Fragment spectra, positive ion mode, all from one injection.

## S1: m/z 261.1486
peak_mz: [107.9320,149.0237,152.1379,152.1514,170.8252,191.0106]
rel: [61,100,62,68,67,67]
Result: Best ion formula, uncertain: C16H21O3+. Eluted at 27.6 min. Collision energy 21.

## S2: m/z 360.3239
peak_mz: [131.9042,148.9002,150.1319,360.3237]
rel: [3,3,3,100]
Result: Ion formula C22H43NNaO+; adduct and structure open. Another ion of the same compound would help confirm this. Eluted at 27.6 min. Collision energy 21.

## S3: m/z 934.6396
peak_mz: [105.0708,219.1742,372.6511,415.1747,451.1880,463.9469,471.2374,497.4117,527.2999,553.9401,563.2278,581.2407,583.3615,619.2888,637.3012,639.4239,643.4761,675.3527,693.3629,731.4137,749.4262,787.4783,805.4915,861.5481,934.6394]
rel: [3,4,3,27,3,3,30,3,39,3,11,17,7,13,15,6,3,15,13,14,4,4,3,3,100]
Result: [M+NH4]+ of C56H84O10; a weak lead is CC(C)(C)c1cc(CCC(=O)OCC(CO)(COC(=O)CCc2cc(C(C)(C)C)c(O)c(C(C)(C)C)c2)COC(=O)CCc2cc(C(C)(C)C)c(O)c(C(C)(C)C)c2)cc(C(C)(C)C)c1O or something close to it. Estimated probability 0.51. Eluted at 27.6 min. Collision energy 21.
Fragment ions: 105.0708: C8H9+; 219.1742: C15H23O+; 415.1747: C23H27O7+; 471.2374: C27H35O7+; 527.2999: C31H43O7+; 583.3615: C35H51O7+; 637.3012: C36H45O10+; 639.4239: C39H59O7+; 643.4761: C36H67O9+; 693.3629: C40H53O10+; 749.4262: C44H61O10+; 934.6394: precursor
Candidates for C56H84O10 [M+NH4]+, with the chance of each: CC(C)(C)c1cc(CCC(=O)OCC(CO)(COC(=O)CCc2cc(C(C)(C)C)c(O)c(C(C)(C)C)c2)COC(=O)CCc2cc(C(C)(C)C)c(O)c(C(C)(C)C)c2)cc(C(C)(C)C)c1O, p=39%; none of these, p=61%

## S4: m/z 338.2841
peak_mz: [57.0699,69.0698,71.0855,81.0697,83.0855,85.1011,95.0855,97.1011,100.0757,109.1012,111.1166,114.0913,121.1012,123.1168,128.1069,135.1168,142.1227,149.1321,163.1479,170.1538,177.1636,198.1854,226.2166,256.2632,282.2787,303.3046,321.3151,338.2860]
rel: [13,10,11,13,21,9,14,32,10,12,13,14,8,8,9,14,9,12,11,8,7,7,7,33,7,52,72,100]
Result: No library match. No formula scored well. The spectrum may be mixed. Eluted at 27.6 min. Collision energy 21.

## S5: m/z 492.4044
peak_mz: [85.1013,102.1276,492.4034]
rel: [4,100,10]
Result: Best ion formula, uncertain: C30H54NO4+. Estimated probability 0.62. Eluted at 27.6 min. Collision energy 21.
Fragment ions: 85.1013: C6H13+; 102.1276: C6H16N+; 492.4034: precursor

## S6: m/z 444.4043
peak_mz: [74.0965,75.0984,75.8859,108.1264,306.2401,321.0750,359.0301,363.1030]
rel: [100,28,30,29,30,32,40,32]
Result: Likely siloxane background ion. A better scan would help confirm this. Estimated probability 0.93. Eluted at 27.6 min. Collision energy 21.

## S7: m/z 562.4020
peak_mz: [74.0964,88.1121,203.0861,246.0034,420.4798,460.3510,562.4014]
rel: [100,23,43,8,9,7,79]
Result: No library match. No formula scored well. Eluted at 27.6 min. Collision energy 21.

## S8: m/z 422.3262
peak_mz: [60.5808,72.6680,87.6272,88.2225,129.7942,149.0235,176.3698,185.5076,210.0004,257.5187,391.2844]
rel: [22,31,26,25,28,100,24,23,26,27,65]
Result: Ion formula C25H44NO4+; adduct and structure open. A better scan would help confirm this. Some main peaks are unassigned, so the spectrum may be mixed. Eluted at 27.6 min. Collision energy 21.

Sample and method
Organism: Homo sapiens; human cytomegalovirus
Acquired on: Thermo Orbitrap Exploris 240
Sample: strain: primary human foreskin fibroblasts (HFF); treatment: HCMV infection with vehicle (water); material: cultured primary fibroblast cells; method: positive mode, reversed phase C18; time: 72 hours post infection; sample source: Primary human fibroblast cells (HFF)
Study: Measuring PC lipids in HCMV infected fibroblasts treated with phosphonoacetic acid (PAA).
